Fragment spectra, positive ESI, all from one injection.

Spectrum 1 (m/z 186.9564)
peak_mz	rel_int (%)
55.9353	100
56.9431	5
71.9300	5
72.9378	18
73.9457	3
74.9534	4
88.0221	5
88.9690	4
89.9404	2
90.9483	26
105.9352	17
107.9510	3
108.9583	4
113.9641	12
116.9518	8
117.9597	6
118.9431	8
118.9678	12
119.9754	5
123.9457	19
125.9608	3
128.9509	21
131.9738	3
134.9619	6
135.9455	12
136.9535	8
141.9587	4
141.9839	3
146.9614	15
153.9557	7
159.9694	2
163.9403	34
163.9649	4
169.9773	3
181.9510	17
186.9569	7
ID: Likely inorganic or metal-containing ion. Elutes at 15.9 min.

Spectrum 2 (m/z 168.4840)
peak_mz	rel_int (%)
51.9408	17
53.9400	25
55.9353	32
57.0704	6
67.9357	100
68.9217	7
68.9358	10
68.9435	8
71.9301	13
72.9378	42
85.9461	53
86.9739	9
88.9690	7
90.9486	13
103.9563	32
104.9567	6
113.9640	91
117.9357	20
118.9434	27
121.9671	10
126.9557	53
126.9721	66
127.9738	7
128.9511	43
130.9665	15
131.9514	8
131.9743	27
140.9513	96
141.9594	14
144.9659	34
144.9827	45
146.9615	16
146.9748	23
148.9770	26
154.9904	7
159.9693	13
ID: Likely inorganic or metal-containing ion. Elutes at 15.9 min.

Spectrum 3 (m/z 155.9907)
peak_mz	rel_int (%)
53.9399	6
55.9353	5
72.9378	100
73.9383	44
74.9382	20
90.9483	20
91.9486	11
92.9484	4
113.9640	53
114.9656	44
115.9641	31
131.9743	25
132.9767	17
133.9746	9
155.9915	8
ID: Likely inorganic or metal-containing ion. Elutes at 15.8 min.

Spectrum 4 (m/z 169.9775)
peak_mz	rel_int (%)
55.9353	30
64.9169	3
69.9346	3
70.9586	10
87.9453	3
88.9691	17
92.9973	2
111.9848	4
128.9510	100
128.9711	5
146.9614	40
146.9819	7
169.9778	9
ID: Likely inorganic or metal-containing ion. Elutes at 15.9 min.

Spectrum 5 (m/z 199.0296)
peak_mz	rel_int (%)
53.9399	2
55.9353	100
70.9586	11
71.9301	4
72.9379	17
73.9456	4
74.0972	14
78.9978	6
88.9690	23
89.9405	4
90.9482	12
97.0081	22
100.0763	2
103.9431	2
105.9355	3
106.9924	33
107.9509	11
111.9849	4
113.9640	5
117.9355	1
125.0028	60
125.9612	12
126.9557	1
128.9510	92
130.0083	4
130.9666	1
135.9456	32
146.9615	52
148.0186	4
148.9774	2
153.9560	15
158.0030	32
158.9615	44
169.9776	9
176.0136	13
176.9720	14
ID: Likely inorganic or metal-containing ion. Elutes at 15.9 min.

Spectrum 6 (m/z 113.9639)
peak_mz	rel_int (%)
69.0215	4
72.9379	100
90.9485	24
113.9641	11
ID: Reads as iron adduct ion (FeC2H4NO+). A better scan would help confirm this. Elutes at 15.9 min.

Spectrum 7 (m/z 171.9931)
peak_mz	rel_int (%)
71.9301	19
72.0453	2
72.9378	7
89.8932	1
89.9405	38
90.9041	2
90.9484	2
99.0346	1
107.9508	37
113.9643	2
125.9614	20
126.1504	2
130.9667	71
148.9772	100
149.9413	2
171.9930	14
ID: Likely inorganic or metal-containing ion. Elutes at 15.9 min.

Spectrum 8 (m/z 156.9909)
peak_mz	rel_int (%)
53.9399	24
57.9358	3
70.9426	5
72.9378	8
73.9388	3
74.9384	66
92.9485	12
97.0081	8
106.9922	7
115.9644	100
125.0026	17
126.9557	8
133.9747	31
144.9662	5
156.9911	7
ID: Likely inorganic or metal-containing ion. Elutes at 15.9 min.

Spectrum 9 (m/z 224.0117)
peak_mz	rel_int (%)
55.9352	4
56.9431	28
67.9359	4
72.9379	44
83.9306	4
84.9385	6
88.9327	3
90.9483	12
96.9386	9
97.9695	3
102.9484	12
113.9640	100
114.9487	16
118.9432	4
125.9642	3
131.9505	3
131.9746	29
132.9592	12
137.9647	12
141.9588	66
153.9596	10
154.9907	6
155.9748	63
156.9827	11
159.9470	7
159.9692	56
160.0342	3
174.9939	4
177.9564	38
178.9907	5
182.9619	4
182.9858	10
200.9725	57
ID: Likely inorganic or metal-containing ion. Elutes at 15.8 min.

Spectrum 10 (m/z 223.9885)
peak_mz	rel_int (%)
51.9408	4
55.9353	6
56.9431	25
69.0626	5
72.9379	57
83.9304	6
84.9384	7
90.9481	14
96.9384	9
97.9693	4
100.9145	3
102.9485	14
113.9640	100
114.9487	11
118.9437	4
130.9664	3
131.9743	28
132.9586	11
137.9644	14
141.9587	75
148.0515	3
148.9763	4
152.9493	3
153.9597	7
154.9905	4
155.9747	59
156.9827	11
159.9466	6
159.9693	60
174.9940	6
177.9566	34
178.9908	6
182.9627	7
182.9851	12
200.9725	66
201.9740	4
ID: Likely inorganic or metal-containing ion. Elutes at 15.9 min.

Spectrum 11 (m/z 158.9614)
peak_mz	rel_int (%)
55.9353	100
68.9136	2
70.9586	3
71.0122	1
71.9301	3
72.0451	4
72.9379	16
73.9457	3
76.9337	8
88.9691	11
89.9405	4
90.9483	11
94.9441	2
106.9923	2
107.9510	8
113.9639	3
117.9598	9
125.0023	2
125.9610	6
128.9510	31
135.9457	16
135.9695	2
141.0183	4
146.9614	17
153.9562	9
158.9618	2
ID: Likely inorganic or metal-containing ion. Elutes at 15.9 min.

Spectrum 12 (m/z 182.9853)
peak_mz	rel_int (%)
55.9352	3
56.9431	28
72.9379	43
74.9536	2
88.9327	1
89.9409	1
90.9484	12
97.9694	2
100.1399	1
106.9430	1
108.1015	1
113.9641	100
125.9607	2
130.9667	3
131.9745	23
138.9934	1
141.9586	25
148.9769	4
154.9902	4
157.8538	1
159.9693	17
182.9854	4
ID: Likely inorganic or metal-containing ion. Elutes at 15.8 min.

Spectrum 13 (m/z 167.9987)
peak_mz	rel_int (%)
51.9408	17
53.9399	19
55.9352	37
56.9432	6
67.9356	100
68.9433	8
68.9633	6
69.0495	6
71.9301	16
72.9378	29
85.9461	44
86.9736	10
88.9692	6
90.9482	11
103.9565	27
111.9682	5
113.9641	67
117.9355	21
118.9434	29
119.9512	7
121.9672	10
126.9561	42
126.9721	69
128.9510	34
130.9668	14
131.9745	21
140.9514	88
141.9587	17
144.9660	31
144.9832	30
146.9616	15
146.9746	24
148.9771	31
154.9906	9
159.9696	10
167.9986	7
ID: Likely inorganic or metal-containing ion. Elutes at 15.9 min.

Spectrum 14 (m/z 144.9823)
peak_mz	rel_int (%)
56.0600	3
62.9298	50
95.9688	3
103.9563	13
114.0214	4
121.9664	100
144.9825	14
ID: Likely inorganic or metal-containing ion. Elutes at 15.8 min.

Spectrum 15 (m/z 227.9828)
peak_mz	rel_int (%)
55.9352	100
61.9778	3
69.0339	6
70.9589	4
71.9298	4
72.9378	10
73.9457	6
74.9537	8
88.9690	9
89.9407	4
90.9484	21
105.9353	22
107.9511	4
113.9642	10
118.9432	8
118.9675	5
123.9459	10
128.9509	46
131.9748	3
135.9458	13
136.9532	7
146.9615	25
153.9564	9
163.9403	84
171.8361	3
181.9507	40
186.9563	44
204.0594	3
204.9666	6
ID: Likely inorganic or metal-containing ion. Elutes at 15.8 min.

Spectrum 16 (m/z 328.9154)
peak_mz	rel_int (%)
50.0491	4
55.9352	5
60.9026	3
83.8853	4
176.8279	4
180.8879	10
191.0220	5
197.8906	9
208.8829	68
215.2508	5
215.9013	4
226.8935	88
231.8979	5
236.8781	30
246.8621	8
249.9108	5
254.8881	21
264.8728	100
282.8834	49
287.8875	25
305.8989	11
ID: Likely inorganic or metal-containing ion. Elutes at 15.9 min.

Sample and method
Acquired on: Q Exactive
Method: C18 positive, Q Exactive Plus
Run type: blank
Project: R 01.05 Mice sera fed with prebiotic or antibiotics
